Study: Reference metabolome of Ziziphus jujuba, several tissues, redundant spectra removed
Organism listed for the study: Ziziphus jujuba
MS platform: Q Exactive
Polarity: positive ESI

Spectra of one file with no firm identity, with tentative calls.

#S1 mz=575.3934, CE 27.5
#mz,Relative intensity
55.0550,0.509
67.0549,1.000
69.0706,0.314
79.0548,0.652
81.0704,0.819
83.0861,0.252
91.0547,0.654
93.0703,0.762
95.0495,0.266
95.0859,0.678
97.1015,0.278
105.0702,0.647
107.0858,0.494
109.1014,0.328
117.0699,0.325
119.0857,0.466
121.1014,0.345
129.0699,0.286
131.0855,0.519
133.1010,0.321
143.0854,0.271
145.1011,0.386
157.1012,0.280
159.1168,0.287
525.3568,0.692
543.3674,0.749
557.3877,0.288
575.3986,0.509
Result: Neutral losses: CH4O to 543.3674. Low-mass fragments fit 159.1168 C12H15+, 157.1012 C12H13+, 145.1011 C11H13+, 143.0854 C11H11+, 133.1010 C10H13+, 131.0855 C10H11+, 129.0699 C10H9+, 121.1014 C9H13+, 119.0857 C9H11+, 117.0699 C9H9+, 109.1014 C8H13+, 107.0858 C8H11+, 105.0702 C8H9+, 97.1015 C7H13+, 95.0859 C7H11+, 95.0495 C6H7O+, 93.0703 C7H9+, 91.0547 C7H7+, 83.0861 C6H11+, 81.0704 C6H9+, 79.0548 C6H7+. No formula scored well. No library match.

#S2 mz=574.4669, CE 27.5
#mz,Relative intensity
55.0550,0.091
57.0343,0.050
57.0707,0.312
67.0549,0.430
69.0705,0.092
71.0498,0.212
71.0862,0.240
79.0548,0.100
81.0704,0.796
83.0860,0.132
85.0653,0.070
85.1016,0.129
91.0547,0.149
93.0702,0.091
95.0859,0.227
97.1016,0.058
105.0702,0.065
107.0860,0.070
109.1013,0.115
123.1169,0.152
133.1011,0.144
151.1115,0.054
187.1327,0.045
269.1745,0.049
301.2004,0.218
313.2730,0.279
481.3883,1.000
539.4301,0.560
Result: Best ion formula, uncertain: C32H64NO7+.
Fragment ions: 55.0550: C4H7+ | 57.0343: C3H5O+ | 57.0707: C4H9+ | 67.0549: C5H7+ | 69.0705: C5H9+ | 71.0498: C4H7O+ | 71.0862: C5H11+ | 79.0548: C6H7+ | 81.0704: C6H9+ | 83.0860: C6H11+ | 85.0653: C5H9O+ | 85.1016: C6H13+ | 91.0547: C7H7+ | 93.0702: C7H9+ | 95.0859: C7H11+ | 97.1016: C7H13+ | 105.0702: C8H9+ | 107.0860: C8H11+ | 109.1013: C8H13+ | 123.1169: C9H15+ | 133.1011: C10H13+ | 151.1115: C10H15O+ | 187.1327: C10H19O3+ | 269.1745: C15H25O4+ | 301.2004: C16H29O5+ | 481.3883: C29H53O5+ (C3H11NO2 lost) | 539.4301: C32H59O6+ (H2O + NH3 lost)

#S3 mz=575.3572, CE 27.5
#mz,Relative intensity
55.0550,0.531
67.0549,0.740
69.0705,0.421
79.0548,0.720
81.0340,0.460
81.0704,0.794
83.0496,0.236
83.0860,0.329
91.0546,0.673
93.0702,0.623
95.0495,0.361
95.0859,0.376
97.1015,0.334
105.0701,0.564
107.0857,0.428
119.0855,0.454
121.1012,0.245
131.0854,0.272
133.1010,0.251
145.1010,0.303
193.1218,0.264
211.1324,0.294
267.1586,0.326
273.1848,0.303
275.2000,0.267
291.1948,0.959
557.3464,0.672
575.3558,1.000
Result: Ion formula C33H51O8+; adduct and structure open. Confidence 0.93.
Fragment ions: 55.0550: C4H7+ | 67.0549: C5H7+ | 69.0705: C5H9+ | 79.0548: C6H7+ | 81.0340: C5H5O+ | 81.0704: C6H9+ | 83.0496: C5H7O+ | 83.0860: C6H11+ | 91.0546: C7H7+ | 93.0702: C7H9+ | 95.0495: C6H7O+ | 95.0859: C7H11+ | 97.1015: C7H13+ | 105.0701: C8H9+ | 107.0857: C8H11+ | 119.0855: C9H11+ | 121.1012: C9H13+ | 131.0854: C10H11+ | 133.1010: C10H13+ | 145.1010: C11H13+ | 193.1218: C12H17O2+ | 211.1324: C12H19O3+ | 267.1586: C15H23O4+ | 273.1848: C18H25O2+ | 275.2000: C18H27O2+ | 557.3464: C33H49O7+ (H2O lost) | 575.3558: C33H51O8+ (precursor)

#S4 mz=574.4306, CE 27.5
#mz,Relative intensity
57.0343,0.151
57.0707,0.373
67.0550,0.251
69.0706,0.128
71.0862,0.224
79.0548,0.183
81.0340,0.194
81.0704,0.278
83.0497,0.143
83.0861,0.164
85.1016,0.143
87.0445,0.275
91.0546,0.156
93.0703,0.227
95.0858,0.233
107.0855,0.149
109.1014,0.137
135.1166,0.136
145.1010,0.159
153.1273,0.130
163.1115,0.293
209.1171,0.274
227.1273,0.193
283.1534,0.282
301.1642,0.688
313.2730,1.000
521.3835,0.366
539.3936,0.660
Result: Ion formula C31H60NO8+; adduct and structure open. Confidence 1.00.
Fragment ions: 57.0343: C3H5O+ | 57.0707: C4H9+ | 67.0550: C5H7+ | 69.0706: C5H9+ | 71.0862: C5H11+ | 79.0548: C6H7+ | 81.0340: C5H5O+ | 81.0704: C6H9+ | 83.0497: C5H7O+ | 83.0861: C6H11+ | 85.1016: C6H13+ | 87.0445: C4H7O2+ | 91.0546: C7H7+ | 93.0703: C7H9+ | 95.0858: C7H11+ | 107.0855: C8H11+ | 109.1014: C8H13+ | 135.1166: C10H15+ | 145.1010: C11H13+ | 153.1273: C10H17O+ | 163.1115: C11H15O+ | 209.1171: C12H17O3+ | 227.1273: C12H19O4+ | 301.1642: C15H25O6+ | 521.3835: C31H53O6+ (2 H2O + NH3 lost) | 539.3936: C31H55O7+ (H2O + NH3 lost)

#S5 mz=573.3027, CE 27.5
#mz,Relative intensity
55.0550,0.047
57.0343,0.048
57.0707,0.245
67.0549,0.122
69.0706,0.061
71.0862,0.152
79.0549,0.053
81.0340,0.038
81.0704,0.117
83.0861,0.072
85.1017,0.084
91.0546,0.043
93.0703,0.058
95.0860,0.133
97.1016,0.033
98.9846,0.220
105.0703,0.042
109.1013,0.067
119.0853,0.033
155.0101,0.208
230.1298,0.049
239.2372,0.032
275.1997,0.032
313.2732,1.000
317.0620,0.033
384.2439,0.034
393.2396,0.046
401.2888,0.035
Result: Probably LPI 16:0, C25H49O12P, as [M+H]+. Confidence 0.77.
Fragment ions: 55.0550: C4H7+ | 57.0343: C3H5O+ | 57.0707: C4H9+ | 67.0549: C5H7+ | 69.0706: C5H9+ | 71.0862: C5H11+ | 79.0549: C6H7+ | 81.0704: C6H9+ | 83.0861: C6H11+ | 85.1017: C6H13+ | 91.0546: C7H7+ | 93.0703: C7H9+ | 95.0860: C7H11+ | 98.9846: H4O4P+ | 105.0703: C8H9+ | 109.1013: C8H13+ | 155.0101: C3H8O5P+ | 313.2732: C19H37O3+ | 393.2396: C19H38O6P+

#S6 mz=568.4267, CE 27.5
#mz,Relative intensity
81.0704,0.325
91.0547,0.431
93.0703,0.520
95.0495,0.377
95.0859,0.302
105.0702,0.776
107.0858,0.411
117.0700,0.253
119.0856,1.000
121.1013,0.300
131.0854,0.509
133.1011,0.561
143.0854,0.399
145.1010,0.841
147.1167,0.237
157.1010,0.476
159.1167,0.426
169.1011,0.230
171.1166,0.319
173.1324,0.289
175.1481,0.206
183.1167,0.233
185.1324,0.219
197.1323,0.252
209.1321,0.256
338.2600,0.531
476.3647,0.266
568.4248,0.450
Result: Low-mass fragments fit 173.1324 C13H17+, 171.1166 C13H15+, 169.1011 C13H13+, 159.1167 C12H15+, 157.1010 C12H13+, 147.1167 C11H15+, 145.1010 C11H13+, 143.0854 C11H11+, 133.1011 C10H13+, 131.0854 C10H11+, 121.1013 C9H13+, 119.0856 C9H11+, 117.0700 C9H9+, 107.0858 C8H11+, 105.0702 C8H9+, 95.0859 C7H11+, 95.0495 C6H7O+, 93.0703 C7H9+, 91.0547 C7H7+, 81.0704 C6H9+. Formula candidates: C36H59NO2P+ (100% of fragment height). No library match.

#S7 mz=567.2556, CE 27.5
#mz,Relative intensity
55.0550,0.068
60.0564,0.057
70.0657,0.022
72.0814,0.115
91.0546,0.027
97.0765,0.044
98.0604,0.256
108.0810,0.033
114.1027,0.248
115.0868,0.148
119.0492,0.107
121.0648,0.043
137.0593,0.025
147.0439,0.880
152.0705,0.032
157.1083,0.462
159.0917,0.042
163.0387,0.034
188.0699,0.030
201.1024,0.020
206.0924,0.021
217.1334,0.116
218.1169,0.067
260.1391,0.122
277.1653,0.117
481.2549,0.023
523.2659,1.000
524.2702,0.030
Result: Neutral losses: CO2 to 523.2659. Low-mass fragments fit 157.1083 C6H13N4O+, 115.0868 C5H11N2O+, 114.1027 C5H12N3+, 98.0604 C5H8NO+. No formula scored well. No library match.

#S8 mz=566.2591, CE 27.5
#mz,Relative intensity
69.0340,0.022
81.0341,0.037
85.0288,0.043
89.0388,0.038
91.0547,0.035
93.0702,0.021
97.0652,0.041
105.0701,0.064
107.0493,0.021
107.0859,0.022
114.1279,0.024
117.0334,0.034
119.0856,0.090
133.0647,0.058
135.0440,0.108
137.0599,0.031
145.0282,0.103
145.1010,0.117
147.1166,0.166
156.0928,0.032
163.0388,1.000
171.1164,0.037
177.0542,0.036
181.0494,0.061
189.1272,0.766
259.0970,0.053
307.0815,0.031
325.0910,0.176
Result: [M+NH4]+ of C28H36O11; a weak lead is CC(=O)C=CC1=C(C)C(O)C(OC2OC(COC(=O)C=Cc3ccc(O)c(O)c3)C(O)C(O)C2O)CC1(C)C or something close to it. Confidence 0.50.
Fragment ions: 85.0288: C4H5O2+ | 97.0652: C6H9O+ | 105.0701: C8H9+ | 119.0856: C9H11+ | 133.0647: C9H9O+ | 135.0440: C8H7O2+ | 145.0282: C9H5O2+ | 145.1010: C11H13+ | 147.1166: C11H15+ | 163.0388: C9H7O3+ | 181.0494: C9H9O4+ | 189.1272: C13H17O+ | 259.0970: C15H15O4+
Possible structures for C28H36O11 [M+NH4]+ (probability): CC(=O)C=CC1=C(C)C(O)C(OC2OC(COC(=O)C=Cc3ccc(O)c(O)c3)C(O)C(O)C2O)CC1(C)C: 0.26 | CC1=CC(=O)CC(C)(C)C1(O)C=CC(C)OC1OC(COC(=O)C=Cc2ccc(O)c(O)c2)C(O)C(O)C1O: 0.25 | none of these: 0.49

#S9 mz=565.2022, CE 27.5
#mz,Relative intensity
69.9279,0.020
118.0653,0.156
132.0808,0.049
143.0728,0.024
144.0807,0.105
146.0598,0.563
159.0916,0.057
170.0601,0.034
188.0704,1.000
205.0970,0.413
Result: Formula candidates: C26H33N2O12+ (92% of fragment height). Assuming C26H33N2O12+: fragment formulas: 205.0970 C11H13N2O2+, 188.0704 C11H10NO2+, 159.0916 C10H11N2+, 146.0598 C9H8NO+, 144.0807 C10H10N+, 132.0808 C9H10N+, 118.0653 C8H8N+. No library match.

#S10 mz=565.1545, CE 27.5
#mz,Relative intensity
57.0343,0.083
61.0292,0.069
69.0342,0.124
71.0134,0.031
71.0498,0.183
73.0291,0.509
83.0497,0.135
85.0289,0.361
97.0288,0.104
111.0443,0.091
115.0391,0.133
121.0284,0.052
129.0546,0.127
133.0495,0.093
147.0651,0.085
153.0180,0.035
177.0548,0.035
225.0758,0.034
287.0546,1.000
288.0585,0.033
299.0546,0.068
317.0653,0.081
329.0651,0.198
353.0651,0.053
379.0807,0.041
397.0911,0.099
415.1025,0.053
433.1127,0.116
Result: [M+H]+ of C26H28O14; a weak lead is CC1OC(OC2C(Oc3c(-c4ccc(O)cc4)oc4cc(O)cc(O)c4c3=O)OCC(O)C2O)C(O)C(O)C1O or something close to it. Confidence 0.52.
Fragment ions: 57.0343: C3H5O+ | 61.0292: C2H5O2+ | 69.0342: C4H5O+ | 71.0498: C4H7O+ | 73.0291: C3H5O2+ | 83.0497: C5H7O+ | 85.0289: C4H5O2+ | 97.0288: C5H5O2+ | 111.0443: C6H7O2+ | 115.0391: C5H7O3+ | 121.0284: C7H5O2+ | 129.0546: C6H9O3+ | 133.0495: C5H9O4+ | 147.0651: C6H11O4+ | 287.0546: C15H11O6+ | 299.0546: C16H11O6+ | 317.0653: C16H13O7+ | 329.0651: C17H13O7+ | 353.0651: C19H13O7+ | 397.0911: C21H17O8+ | 415.1025: C21H19O9+ | 433.1127: C21H21O10+

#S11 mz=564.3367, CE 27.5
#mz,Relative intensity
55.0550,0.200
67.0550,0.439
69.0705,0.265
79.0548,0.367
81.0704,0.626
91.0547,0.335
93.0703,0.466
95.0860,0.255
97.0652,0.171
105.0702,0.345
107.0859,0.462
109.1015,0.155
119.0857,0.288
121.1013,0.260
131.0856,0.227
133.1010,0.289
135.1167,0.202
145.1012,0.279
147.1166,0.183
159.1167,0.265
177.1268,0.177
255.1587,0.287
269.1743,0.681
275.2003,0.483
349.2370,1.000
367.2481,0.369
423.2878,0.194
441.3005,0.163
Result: Likely formula C27H46O11 ([M+NH4]+, ion C27H50NO11+). Confidence 0.94.
Fragment ions: 55.0550: C4H7+ | 67.0550: C5H7+ | 69.0705: C5H9+ | 79.0548: C6H7+ | 81.0704: C6H9+ | 91.0547: C7H7+ | 93.0703: C7H9+ | 95.0860: C7H11+ | 97.0652: C6H9O+ | 105.0702: C8H9+ | 107.0859: C8H11+ | 109.1015: C8H13+ | 119.0857: C9H11+ | 121.1013: C9H13+ | 131.0856: C10H11+ | 133.1010: C10H13+ | 135.1167: C10H15+ | 145.1012: C11H13+ | 147.1166: C11H15+ | 159.1167: C12H15+ | 177.1268: C12H17O+ | 255.1587: C14H23O4+ | 269.1743: C15H25O4+ | 275.2003: C18H27O2+ | 367.2481: C21H35O5+

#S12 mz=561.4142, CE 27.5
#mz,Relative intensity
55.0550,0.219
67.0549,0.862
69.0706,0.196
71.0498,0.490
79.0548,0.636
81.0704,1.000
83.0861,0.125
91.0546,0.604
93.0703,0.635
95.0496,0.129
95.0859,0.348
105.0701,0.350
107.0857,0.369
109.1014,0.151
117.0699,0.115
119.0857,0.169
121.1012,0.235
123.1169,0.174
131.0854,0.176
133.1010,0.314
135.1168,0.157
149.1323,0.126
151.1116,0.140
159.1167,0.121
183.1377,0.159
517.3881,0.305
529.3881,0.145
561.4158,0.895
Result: Best ion formula, uncertain: C34H57O6+. Confidence 0.59.
Fragment ions: 55.0550: C4H7+ | 67.0549: C5H7+ | 69.0706: C5H9+ | 71.0498: C4H7O+ | 79.0548: C6H7+ | 81.0704: C6H9+ | 83.0861: C6H11+ | 91.0546: C7H7+ | 93.0703: C7H9+ | 95.0496: C6H7O+ | 95.0859: C7H11+ | 105.0701: C8H9+ | 107.0857: C8H11+ | 109.1014: C8H13+ | 117.0699: C9H9+ | 119.0857: C9H11+ | 121.1012: C9H13+ | 123.1169: C9H15+ | 131.0854: C10H11+ | 133.1010: C10H13+ | 135.1168: C10H15+ | 149.1323: C11H17+ | 151.1116: C10H15O+ | 159.1167: C12H15+ | 183.1377: C11H19O2+ | 517.3881: C32H53O5+ (C2H4O lost) | 529.3881: C33H53O5+ (CH4O lost) | 561.4158: C34H57O6+ (precursor)

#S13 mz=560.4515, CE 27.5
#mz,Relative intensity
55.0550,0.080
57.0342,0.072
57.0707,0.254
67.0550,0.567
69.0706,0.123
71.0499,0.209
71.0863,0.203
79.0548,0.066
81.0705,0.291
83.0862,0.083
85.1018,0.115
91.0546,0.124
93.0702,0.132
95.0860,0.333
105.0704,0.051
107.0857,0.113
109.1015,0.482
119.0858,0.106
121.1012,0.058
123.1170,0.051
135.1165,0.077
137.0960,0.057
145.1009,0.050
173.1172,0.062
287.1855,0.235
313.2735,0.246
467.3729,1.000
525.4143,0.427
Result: Best ion formula, uncertain: C31H62NO7+.
Fragment ions: 55.0550: C4H7+ | 57.0342: C3H5O+ | 57.0707: C4H9+ | 67.0550: C5H7+ | 69.0706: C5H9+ | 71.0499: C4H7O+ | 71.0863: C5H11+ | 79.0548: C6H7+ | 81.0705: C6H9+ | 83.0862: C6H11+ | 85.1018: C6H13+ | 91.0546: C7H7+ | 93.0702: C7H9+ | 95.0860: C7H11+ | 105.0704: C8H9+ | 107.0857: C8H11+ | 109.1015: C8H13+ | 119.0858: C9H11+ | 121.1012: C9H13+ | 123.1170: C9H15+ | 135.1165: C10H15+ | 137.0960: C9H13O+ | 145.1009: C11H13+ | 173.1172: C9H17O3+ | 287.1855: C15H27O5+ | 313.2735: C19H37O3+ | 467.3729: C28H51O5+ (C3H11NO2 lost) | 525.4143: C31H57O6+ (H2O + NH3 lost)

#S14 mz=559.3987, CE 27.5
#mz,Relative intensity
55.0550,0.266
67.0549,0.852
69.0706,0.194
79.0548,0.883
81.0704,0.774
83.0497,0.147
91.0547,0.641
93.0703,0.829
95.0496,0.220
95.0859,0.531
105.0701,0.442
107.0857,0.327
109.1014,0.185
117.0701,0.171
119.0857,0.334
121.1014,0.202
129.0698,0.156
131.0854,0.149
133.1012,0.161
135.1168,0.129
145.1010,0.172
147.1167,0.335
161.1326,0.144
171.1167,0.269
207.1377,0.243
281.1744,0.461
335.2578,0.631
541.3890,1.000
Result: Best ion formula, uncertain: C34H55O6+. Confidence 0.81.
Fragment ions: 55.0550: C4H7+ | 67.0549: C5H7+ | 69.0706: C5H9+ | 79.0548: C6H7+ | 81.0704: C6H9+ | 83.0497: C5H7O+ | 91.0547: C7H7+ | 93.0703: C7H9+ | 95.0496: C6H7O+ | 95.0859: C7H11+ | 105.0701: C8H9+ | 107.0857: C8H11+ | 109.1014: C8H13+ | 117.0701: C9H9+ | 119.0857: C9H11+ | 121.1014: C9H13+ | 129.0698: C10H9+ | 131.0854: C10H11+ | 133.1012: C10H13+ | 135.1168: C10H15+ | 145.1010: C11H13+ | 147.1167: C11H15+ | 161.1326: C12H17+ | 171.1167: C13H15+ | 207.1377: C13H19O2+ | 281.1744: C16H25O4+ | 335.2578: C21H35O3+ | 541.3890: C34H53O5+ (H2O lost)

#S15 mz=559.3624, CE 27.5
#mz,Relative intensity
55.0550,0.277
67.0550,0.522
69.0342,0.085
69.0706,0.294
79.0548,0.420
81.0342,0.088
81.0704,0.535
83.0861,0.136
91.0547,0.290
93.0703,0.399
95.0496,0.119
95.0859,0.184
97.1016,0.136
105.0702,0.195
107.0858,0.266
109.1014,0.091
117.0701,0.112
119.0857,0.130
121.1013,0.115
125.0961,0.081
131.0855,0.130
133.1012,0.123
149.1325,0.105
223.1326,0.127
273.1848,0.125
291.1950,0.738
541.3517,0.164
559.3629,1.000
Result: Best ion formula, uncertain: C33H51O7+. Confidence 0.81.
Fragment ions: 55.0550: C4H7+ | 67.0550: C5H7+ | 69.0342: C4H5O+ | 69.0706: C5H9+ | 79.0548: C6H7+ | 81.0342: C5H5O+ | 81.0704: C6H9+ | 83.0861: C6H11+ | 91.0547: C7H7+ | 93.0703: C7H9+ | 95.0496: C6H7O+ | 95.0859: C7H11+ | 97.1016: C7H13+ | 105.0702: C8H9+ | 107.0858: C8H11+ | 109.1014: C8H13+ | 117.0701: C9H9+ | 119.0857: C9H11+ | 121.1013: C9H13+ | 125.0961: C8H13O+ | 131.0855: C10H11+ | 133.1012: C10H13+ | 149.1325: C11H17+ | 223.1326: C13H19O3+ | 273.1848: C18H25O2+ | 291.1950: C18H27O3+ | 541.3517: C33H49O6+ (H2O lost) | 559.3629: C33H51O7+ (precursor)

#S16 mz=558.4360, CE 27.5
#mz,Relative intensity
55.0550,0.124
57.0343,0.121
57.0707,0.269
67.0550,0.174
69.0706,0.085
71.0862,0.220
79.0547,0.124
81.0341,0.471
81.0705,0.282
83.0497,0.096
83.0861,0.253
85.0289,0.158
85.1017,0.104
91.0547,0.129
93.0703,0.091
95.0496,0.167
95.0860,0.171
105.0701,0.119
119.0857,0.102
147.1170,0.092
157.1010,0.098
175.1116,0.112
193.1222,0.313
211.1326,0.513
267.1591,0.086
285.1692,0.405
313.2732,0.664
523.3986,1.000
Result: Best ion formula, uncertain: C31H60NO7+.
Fragment ions: 55.0550: C4H7+ | 57.0343: C3H5O+ | 57.0707: C4H9+ | 67.0550: C5H7+ | 69.0706: C5H9+ | 71.0862: C5H11+ | 79.0547: C6H7+ | 81.0341: C5H5O+ | 81.0705: C6H9+ | 83.0497: C5H7O+ | 83.0861: C6H11+ | 85.0289: C4H5O2+ | 85.1017: C6H13+ | 91.0547: C7H7+ | 93.0703: C7H9+ | 95.0496: C6H7O+ | 95.0860: C7H11+ | 105.0701: C8H9+ | 119.0857: C9H11+ | 147.1170: C11H15+ | 157.1010: C12H13+ | 175.1116: C12H15O+ | 193.1222: C12H17O2+ | 211.1326: C12H19O3+ | 267.1591: C15H23O4+ | 285.1692: C15H25O5+ | 313.2732: C19H37O3+ | 523.3986: C31H55O6+ (H2O + NH3 lost)

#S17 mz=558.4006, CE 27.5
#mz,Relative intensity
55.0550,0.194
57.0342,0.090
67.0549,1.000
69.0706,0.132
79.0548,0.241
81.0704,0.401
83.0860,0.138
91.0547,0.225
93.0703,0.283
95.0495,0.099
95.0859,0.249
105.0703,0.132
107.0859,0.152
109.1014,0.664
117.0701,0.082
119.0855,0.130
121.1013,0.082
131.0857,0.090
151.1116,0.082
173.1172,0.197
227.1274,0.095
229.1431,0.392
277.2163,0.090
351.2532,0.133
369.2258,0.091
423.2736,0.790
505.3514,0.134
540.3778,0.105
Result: Best ion formula, uncertain: C30H56NO8+. The call may need more than this one scan. Confidence 0.50.
Fragment ions: 55.0550: C4H7+ | 57.0342: C3H5O+ | 67.0549: C5H7+ | 69.0706: C5H9+ | 79.0548: C6H7+ | 81.0704: C6H9+ | 83.0860: C6H11+ | 91.0547: C7H7+ | 93.0703: C7H9+ | 95.0495: C6H7O+ | 95.0859: C7H11+ | 105.0703: C8H9+ | 107.0859: C8H11+ | 109.1014: C8H13+ | 117.0701: C9H9+ | 119.0855: C9H11+ | 121.1013: C9H13+ | 131.0857: C10H11+ | 151.1116: C10H15O+ | 173.1172: C9H17O3+ | 227.1274: C12H19O4+ | 229.1431: C12H21O4+ | 277.2163: C18H29O2+ | 351.2532: C21H35O4+ | 505.3514: C30H49O6+ (2 H2O + NH3 lost)

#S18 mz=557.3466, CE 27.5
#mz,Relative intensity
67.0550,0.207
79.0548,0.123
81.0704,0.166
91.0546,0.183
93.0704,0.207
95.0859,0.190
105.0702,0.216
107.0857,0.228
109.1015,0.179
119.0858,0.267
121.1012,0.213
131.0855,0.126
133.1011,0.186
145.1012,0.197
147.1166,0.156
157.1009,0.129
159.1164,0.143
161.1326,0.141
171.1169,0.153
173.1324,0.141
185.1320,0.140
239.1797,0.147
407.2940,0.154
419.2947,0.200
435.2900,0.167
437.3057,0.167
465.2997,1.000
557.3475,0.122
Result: Best ion formula, uncertain: C33H49O7+. Confidence 0.78.
Fragment ions: 67.0550: C5H7+ | 79.0548: C6H7+ | 81.0704: C6H9+ | 91.0546: C7H7+ | 93.0704: C7H9+ | 95.0859: C7H11+ | 105.0702: C8H9+ | 107.0857: C8H11+ | 109.1015: C8H13+ | 119.0858: C9H11+ | 121.1012: C9H13+ | 131.0855: C10H11+ | 133.1011: C10H13+ | 145.1012: C11H13+ | 147.1166: C11H15+ | 157.1009: C12H13+ | 159.1164: C12H15+ | 161.1326: C12H17+ | 171.1169: C13H15+ | 173.1324: C13H17+ | 185.1320: C14H17+ | 239.1797: C18H23+ | 407.2940: C28H39O2+ | 419.2947: C29H39O2+ | 435.2900: C29H39O3+ | 437.3057: C29H41O3+ | 465.2997: C30H41O4+ (C3H8O3 lost) | 557.3475: C33H49O7+ (precursor)
Possible structures for C33H48O7 [M+H]+ (probability): globostellatic acid C, COC(C=CC(C)=CC=CC(C)=C1C(=O)CC2C1(C)CCC1C2(C)CCC(OC(C)=O)C1(C)C(=O)O)C(C)(C)O: 0.13 | none of these: 0.87

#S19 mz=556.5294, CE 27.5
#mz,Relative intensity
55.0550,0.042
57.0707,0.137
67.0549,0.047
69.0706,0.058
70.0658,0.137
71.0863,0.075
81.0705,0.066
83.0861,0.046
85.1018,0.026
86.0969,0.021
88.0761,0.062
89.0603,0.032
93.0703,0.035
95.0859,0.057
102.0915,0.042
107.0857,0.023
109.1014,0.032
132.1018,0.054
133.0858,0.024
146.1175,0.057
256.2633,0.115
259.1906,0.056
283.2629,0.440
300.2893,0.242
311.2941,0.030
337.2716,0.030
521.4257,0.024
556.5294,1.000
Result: Best ion formula, uncertain: C34H70NO4+. Confidence 0.81.
Fragment ions: 55.0550: C4H7+ | 57.0707: C4H9+ | 67.0549: C5H7+ | 69.0706: C5H9+ | 70.0658: C4H8N+ | 71.0863: C5H11+ | 81.0705: C6H9+ | 83.0861: C6H11+ | 85.1018: C6H13+ | 86.0969: C5H12N+ | 88.0761: C4H10NO+ | 93.0703: C7H9+ | 95.0859: C7H11+ | 102.0915: C5H12NO+ | 107.0857: C8H11+ | 109.1014: C8H13+ | 132.1018: C6H14NO2+ | 146.1175: C7H16NO2+ | 256.2633: C16H34NO+ | 259.1906: C14H27O4+ | 283.2629: C18H35O2+ | 300.2893: C18H38NO2+ | 311.2941: C20H39O2+ | 556.5294: C34H70NO4+ (precursor)
